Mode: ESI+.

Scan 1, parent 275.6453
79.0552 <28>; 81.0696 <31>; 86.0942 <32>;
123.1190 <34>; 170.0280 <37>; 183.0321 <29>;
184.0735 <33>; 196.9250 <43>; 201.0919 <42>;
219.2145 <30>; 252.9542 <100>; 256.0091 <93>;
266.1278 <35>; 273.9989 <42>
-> Not annotated. It comes off at 470 s.

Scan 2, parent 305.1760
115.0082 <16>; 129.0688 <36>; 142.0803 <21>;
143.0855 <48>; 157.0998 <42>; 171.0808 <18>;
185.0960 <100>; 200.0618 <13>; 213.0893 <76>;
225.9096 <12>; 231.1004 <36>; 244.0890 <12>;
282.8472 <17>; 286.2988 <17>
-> Ion formula probably C18H25O4+. It comes off at 469 s.

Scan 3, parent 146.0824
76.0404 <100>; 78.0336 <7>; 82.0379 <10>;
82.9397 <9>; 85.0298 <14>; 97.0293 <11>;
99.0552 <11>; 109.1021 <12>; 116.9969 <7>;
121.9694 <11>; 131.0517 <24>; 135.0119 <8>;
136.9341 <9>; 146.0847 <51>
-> Fragments with one fitting formula: 85.0298 C4H5O2+, 78.0336 C5H4N+, 76.0404 C2H6NO2+. It comes off at 74 s.

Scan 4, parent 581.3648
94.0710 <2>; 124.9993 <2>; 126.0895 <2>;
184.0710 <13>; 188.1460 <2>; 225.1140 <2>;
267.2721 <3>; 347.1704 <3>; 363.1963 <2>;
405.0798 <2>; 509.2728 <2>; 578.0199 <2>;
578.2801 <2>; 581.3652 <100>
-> No annotation. It comes off at 519 s.

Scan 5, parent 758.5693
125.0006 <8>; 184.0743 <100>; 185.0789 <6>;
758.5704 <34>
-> Tentatively the lipid PC 34:2 (C42H80NO8P, [M+H]+). (p = 0.54). It comes off at 538 s.
Fragment ions: 125.0006 C2H6O4P+; 184.0743 C5H15NO4P+; 758.5704 precursor

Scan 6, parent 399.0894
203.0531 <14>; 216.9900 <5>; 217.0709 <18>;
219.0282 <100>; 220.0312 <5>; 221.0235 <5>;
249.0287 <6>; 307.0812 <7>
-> Losses from the precursor: C6H12O6 to 219.0282. Formula candidates: C13H23N2O8S2+ (96% of fragment height). It comes off at 20 s.

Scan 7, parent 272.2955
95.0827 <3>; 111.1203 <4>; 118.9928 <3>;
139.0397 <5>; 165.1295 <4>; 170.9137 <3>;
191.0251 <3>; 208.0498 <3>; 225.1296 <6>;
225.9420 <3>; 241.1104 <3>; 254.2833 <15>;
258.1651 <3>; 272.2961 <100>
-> Ion formula probably C17H38NO+. It comes off at 484 s.

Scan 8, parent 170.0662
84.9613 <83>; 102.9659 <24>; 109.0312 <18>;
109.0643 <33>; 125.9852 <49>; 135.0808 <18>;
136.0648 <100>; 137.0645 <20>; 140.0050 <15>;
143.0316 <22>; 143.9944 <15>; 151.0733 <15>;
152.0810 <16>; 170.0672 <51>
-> Not annotated. It comes off at 49 s.

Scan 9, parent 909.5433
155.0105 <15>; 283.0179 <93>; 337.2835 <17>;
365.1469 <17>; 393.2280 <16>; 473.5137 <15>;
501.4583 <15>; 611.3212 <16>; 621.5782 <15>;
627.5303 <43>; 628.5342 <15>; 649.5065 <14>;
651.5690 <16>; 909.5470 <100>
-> Ion formula probably C47H83NaO13P+. (p = 0.58). It comes off at 477 s.
Fragment ions: 473.5137 C34H65+; 909.5470 precursor

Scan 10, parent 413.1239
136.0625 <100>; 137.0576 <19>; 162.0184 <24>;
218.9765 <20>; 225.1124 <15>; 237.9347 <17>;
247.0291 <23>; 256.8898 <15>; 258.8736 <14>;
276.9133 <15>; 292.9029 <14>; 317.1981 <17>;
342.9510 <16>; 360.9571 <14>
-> Ion formula probably C15H21N6O6S+. A better scan would help confirm this. It comes off at 180 s.

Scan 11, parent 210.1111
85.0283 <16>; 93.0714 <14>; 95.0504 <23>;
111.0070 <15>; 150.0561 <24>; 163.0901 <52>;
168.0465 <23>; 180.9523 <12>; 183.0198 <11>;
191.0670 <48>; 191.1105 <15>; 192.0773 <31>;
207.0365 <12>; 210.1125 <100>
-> Fragments with one fitting formula: 85.0283 C4H5O2+. It comes off at 233 s.

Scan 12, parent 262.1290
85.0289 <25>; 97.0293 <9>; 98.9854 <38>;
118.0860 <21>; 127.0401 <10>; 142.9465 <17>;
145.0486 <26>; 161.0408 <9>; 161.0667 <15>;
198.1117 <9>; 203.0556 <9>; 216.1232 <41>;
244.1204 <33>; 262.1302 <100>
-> Ion formula probably C11H20NO6+. It comes off at 25 s.

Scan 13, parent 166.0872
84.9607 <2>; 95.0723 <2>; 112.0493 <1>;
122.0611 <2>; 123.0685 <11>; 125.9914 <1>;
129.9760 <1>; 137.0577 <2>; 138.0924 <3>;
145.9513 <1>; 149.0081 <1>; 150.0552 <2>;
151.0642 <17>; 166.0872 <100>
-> Losses from the precursor: CO to 138.0924. Formula candidates: C9H12NO2+ (52% of fragment height). If right, neutral C9H11NO2, [M+H]+. If C9H12NO2+: assigned ions: 150.0552 C8H8NO2+, 138.0924 C8H12NO+, 122.0611 C7H8NO+. It comes off at 324 s.

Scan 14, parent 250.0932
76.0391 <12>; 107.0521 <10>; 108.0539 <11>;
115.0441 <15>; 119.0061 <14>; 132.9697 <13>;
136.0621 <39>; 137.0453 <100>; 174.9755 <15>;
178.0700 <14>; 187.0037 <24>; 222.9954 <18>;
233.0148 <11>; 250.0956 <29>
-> Fragments with one fitting formula: 76.0391 C2H6NO2+. It comes off at 143 s.

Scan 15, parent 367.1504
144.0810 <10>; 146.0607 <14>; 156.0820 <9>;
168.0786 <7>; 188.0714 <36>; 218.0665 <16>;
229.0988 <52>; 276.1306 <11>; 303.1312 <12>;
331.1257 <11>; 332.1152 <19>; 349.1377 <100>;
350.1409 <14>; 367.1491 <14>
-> Ion formula C17H23N2O7+; adduct and structure open. It comes off at 179 s.

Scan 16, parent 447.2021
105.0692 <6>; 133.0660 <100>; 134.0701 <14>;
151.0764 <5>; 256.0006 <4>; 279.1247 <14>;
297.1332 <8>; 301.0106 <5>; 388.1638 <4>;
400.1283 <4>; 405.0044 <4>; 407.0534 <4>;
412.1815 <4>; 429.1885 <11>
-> Ion formula probably C24H31O8+. (p = 0.57). It comes off at 416 s.
Fragment ions: 133.0660 C9H9O+; 151.0764 C9H11O2+; 279.1247 C15H19O5+ (loss of C9H12O3)

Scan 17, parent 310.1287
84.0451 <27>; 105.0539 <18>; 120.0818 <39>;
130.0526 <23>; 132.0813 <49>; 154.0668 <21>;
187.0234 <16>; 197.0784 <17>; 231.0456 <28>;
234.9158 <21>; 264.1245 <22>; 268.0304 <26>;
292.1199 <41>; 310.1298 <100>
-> Ion formula probably C15H20NO6+. It comes off at 94 s.

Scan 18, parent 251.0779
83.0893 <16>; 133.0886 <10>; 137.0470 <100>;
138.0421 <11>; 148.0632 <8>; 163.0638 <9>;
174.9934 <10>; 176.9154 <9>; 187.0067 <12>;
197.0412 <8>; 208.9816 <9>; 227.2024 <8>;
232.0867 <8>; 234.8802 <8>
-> Formula candidates: C10H11N4O4+ (38% of fragment height). It comes off at 150 s.

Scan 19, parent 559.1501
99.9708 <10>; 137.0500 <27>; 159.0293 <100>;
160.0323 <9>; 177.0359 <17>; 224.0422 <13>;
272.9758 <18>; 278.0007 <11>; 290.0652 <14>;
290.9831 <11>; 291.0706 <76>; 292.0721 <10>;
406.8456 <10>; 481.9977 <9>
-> Ion formula probably C20H24N8NaO10+. This ion alone may not settle the call. (p = 0.86). It comes off at 68 s.
Fragment ions: 290.9831 C4H4N4NaO10+

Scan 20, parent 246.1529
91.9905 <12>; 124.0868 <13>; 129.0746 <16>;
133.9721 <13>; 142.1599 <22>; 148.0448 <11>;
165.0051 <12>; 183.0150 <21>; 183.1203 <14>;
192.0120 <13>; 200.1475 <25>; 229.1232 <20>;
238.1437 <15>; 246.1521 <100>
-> Losses from the precursor: CH2O2 to 200.1475. Fragments with one fitting formula: 142.1599 C9H20N+. It comes off at 358 s.

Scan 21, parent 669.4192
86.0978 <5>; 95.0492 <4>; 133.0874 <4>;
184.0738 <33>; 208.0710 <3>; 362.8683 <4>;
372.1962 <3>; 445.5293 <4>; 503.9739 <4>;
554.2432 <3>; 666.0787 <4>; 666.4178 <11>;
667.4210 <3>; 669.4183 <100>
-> Fragments with one fitting formula: 133.0874 C6H13O3+, 86.0978 C5H12N+. It comes off at 519 s.

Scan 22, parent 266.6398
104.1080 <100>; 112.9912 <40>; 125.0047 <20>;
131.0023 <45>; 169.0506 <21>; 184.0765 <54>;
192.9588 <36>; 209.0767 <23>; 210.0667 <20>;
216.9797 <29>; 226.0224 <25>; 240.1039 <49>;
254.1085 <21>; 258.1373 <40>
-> Unknown. It comes off at 472 s.

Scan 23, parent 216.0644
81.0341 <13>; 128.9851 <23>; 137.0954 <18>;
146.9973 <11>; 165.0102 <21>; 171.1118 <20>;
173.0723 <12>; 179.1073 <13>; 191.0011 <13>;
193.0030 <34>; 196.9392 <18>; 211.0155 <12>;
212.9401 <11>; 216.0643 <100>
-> Ion formula probably C10H11NNaO3+. This ion alone may not settle the call. Much of the strong signal is not assigned to this ion. It comes off at 213 s.

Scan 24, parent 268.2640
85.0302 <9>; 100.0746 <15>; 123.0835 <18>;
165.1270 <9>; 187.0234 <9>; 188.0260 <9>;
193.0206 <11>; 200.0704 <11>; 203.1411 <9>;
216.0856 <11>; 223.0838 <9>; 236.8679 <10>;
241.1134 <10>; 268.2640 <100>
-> Ion formula C17H34NO+; adduct and structure open. This ion alone may not settle the call. It comes off at 441 s.

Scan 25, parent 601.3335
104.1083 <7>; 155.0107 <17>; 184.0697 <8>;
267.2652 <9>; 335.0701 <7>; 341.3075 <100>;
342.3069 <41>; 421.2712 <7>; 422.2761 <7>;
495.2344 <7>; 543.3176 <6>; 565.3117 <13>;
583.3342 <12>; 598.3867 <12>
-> Tentatively the lipid LPI 18:0 (C27H53O12P, [M+H]+). A better scan would help confirm this. (p = 0.69). It comes off at 545 s.
Fragment ions: 155.0107 C3H8O5P+; 341.3075 C21H41O3+

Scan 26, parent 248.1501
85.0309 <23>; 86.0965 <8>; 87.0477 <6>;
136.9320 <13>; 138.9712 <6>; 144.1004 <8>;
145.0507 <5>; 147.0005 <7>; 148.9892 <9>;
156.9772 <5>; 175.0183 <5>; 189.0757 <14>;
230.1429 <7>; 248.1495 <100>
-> Ion formula probably C11H22NO5+. It comes off at 40 s.

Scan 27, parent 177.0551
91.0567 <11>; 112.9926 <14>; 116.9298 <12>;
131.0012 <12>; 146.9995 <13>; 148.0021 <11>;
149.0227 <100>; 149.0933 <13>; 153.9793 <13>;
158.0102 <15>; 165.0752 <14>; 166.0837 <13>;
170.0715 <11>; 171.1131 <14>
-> Ion formula probably C10H9O3+. The call may need more than this one scan. Much of the strong signal is not assigned to this ion. It comes off at 398 s.

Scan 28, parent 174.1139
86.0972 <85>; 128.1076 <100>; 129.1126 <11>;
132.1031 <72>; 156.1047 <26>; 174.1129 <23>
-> C8H16NO3+; most likely C8H15NO3 as [M+H]+. No structure assigned. A better scan would help confirm this. (p = 0.77). It comes off at 227 s.
Fragment ions: 86.0972 C5H12N+ (loss of C3H4O3); 128.1076 C7H14NO+ (loss of CH2O2); 132.1031 C6H14NO2+ (loss of C2H2O); 174.1129 precursor
Chance of each structure for C8H15NO3 [M+H]+: N-acetyl-l-leucine, CC(=O)NC(CC(C)C)C(=O)O: 42%; other: 58%

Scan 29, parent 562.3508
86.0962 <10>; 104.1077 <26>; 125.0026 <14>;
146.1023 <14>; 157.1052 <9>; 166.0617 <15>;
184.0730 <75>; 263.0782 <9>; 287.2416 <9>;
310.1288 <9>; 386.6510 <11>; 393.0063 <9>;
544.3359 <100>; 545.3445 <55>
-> Ion formula probably C28H53NO8P+. It comes off at 434 s.

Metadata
Species: Mus musculus
Acquired on: maXis 4G
Preparation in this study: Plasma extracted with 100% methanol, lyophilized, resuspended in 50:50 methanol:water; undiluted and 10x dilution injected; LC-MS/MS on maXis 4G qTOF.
Extract: methanol
Dose: undiluted
Setting: specific-pathogen-free
Material: portal vein blood plasma
Dataset: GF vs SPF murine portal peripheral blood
